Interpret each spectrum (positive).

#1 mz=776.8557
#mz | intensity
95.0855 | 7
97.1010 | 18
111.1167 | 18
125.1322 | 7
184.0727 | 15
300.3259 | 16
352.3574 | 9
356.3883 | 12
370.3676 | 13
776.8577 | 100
By mass alone: 125.1322 C9H17+, 111.1167 C8H15+, 97.1010 C7H13+, 95.0855 C7H11+. No formula scored well. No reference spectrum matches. Observed at 73.0 min.

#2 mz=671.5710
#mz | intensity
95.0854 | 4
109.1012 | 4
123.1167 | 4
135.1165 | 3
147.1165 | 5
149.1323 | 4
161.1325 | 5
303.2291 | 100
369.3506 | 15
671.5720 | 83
A weak lead: CE 18:2, C45H76O2, [M+Na]+. Estimated probability 0.58. Observed at 73.0 min.
Peak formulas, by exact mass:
- 109.1012: C8H13+
- 147.1165: C11H15+
- 161.1325: C12H17+
- 303.2291: C18H32NaO2+
- 369.3506: C27H45+
- 671.5720: C45H76NaO2+ (precursor)

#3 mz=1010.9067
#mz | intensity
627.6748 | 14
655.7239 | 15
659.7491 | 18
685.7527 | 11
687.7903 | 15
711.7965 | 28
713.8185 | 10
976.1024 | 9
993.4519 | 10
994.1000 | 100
Ion formula probably C65H120NO6+. Observed at 73.1 min.

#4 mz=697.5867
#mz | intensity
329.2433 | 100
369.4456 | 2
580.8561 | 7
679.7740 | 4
Ion C47H78NaO2+, likely [M+Na]+ of C47H78O2; structure open. Likely class: Steroids and steroid derivatives. A better scan would help confirm this. Estimated probability 0.88. Observed at 73.1 min.
Peak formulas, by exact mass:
- 329.2433: C20H34NaO2+

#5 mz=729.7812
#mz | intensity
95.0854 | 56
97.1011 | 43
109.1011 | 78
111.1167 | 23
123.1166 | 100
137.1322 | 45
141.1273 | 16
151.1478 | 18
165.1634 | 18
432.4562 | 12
Ranked ion formulas (unconfirmed): C51H101O+ 0.67. The first would be C51H100O as [M+H]+. Assuming C51H101O+: fragments: 165.1634 C12H21+, 151.1478 C11H19+, 141.1273 C9H17O+, 137.1322 C10H17+, 123.1166 C9H15+, 111.1167 C8H15+, 109.1011 C8H13+, 97.1011 C7H13+, 95.0854 C7H11+. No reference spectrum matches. Observed at 73.1 min.

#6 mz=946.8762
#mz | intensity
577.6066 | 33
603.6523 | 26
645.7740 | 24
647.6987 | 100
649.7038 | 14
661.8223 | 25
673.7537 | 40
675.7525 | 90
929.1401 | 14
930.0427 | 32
Ion formula probably C60H116NO6+. Observed at 73.3 min.

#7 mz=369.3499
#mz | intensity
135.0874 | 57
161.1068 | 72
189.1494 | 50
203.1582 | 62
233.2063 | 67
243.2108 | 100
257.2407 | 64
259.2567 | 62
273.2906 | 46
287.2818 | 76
Ion formula probably C27H45+. Some main peaks are unassigned, so the spectrum may be mixed. Observed at 73.3 min.

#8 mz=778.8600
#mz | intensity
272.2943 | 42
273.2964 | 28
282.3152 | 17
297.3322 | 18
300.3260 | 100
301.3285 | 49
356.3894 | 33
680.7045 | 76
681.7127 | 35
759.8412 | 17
No formula scored well. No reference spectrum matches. Observed at 73.3 min.

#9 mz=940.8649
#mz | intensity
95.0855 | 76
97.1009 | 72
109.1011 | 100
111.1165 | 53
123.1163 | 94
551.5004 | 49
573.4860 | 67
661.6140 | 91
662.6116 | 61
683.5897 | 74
By mass alone: 123.1163 C9H15+, 111.1165 C8H15+, 109.1011 C8H13+, 97.1009 C7H13+, 95.0855 C7H11+. No formula scored well. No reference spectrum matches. Observed at 73.3 min.

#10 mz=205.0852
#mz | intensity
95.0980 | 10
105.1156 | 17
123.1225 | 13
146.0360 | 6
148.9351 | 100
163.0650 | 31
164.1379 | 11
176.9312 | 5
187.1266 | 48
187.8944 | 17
Ion formula probably C12H13O3+. A better scan would help confirm this. Some main peaks are unassigned, so the spectrum may be mixed. Observed at 73.4 min.

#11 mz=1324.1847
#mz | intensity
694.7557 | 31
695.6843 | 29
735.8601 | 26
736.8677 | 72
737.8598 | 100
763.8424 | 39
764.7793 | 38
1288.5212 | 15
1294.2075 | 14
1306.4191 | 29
Ion formula probably C90H156NaO4+. This ion alone may not settle the call. Some main peaks are unassigned, so the spectrum may be mixed. Observed at 73.6 min.

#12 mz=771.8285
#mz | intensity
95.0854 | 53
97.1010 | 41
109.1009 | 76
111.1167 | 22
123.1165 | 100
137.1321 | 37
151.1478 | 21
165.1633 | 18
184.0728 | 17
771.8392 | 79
By mass alone: 165.1633 C12H21+, 151.1478 C11H19+, 137.1321 C10H17+, 123.1165 C9H15+, 111.1167 C8H15+, 109.1009 C8H13+, 97.1010 C7H13+, 95.0854 C7H11+. No formula scored well. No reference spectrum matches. Observed at 73.7 min.

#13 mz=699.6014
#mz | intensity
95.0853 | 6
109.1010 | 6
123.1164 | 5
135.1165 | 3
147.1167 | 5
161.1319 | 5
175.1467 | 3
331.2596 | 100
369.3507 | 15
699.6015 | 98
Probably CE 20:2, C47H80O2, as [M+Na]+. Estimated probability 0.71. Observed at 73.7 min.
Peak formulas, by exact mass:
- 95.0853: C7H11+
- 109.1010: C8H13+
- 123.1164: C9H15+
- 147.1167: C11H15+
- 161.1319: C12H17+
- 331.2596: C20H36NaO2+
- 369.3507: C27H45+
- 699.6015: C47H80NaO2+ (precursor)

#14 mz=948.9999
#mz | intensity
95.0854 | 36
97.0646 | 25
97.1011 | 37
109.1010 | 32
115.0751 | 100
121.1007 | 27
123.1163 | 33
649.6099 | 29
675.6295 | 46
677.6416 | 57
By mass alone: 123.1163 C9H15+, 121.1007 C9H13+, 109.1010 C8H13+, 97.1011 C7H13+, 97.0646 C6H9O+, 95.0854 C7H11+. No formula scored well. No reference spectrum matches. Observed at 73.8 min.

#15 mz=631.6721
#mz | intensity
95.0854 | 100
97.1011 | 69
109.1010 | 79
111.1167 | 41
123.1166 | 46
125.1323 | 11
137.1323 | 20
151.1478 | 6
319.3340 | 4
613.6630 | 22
Ion C44H87O+, likely [M+H]+ of C44H86O; structure open. Estimated probability 0.80. Observed at 73.9 min.
Peak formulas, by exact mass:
- 95.0854: C7H11+
- 97.1011: C7H13+
- 109.1010: C8H13+
- 111.1167: C8H15+
- 123.1166: C9H15+
- 125.1323: C9H17+
- 137.1323: C10H17+
- 151.1478: C11H19+
- 613.6630: C44H85+ (H2O lost)
Structure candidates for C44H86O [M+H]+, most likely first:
- CCCCCCCCC=CCCCCCCCCCCCCC(O)CCCCCCCCCCCC=CCCCCCCCC (in silico): 0.08
- CCCCCCCCC=CCCCCCCCCCCCCCC(=O)CCCCCCCCCCCCCCCCCCCC (in silico): 0.03
- something else: 0.89

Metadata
Source: Homo sapiens
Mass spectrometer: LTQ Orbitrap Velos
Sample metadata: material: primary human airway epithelial cells; treatment: mock infection; extract: MPLEx chloroform/methanol, organic phase; method: lipidomics, positive mode, LTQ Orbitrap Velos, HSS T3 column; time: 48 h
Study: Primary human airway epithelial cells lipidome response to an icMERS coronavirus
